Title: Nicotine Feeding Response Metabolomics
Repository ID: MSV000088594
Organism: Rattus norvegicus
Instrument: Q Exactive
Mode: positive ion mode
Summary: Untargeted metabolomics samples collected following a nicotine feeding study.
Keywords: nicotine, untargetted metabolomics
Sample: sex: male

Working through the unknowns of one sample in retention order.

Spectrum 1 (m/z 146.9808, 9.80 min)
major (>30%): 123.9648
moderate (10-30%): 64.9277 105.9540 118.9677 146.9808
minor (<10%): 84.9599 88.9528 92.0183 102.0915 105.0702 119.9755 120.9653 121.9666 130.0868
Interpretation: Reads as inorganic or metal-containing ion. (p = 0.80)

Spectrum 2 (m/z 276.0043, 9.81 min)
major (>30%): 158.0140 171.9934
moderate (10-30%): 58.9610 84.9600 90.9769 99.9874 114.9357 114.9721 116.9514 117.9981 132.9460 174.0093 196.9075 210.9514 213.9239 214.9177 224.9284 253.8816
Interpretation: Reads as inorganic or metal-containing ion. (p = 0.80)

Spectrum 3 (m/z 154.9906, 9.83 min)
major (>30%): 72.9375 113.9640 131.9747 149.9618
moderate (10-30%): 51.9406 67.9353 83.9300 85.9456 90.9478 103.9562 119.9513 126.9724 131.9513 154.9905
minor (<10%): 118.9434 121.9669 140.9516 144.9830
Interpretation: Reads as inorganic or metal-containing ion. (p = 0.80)
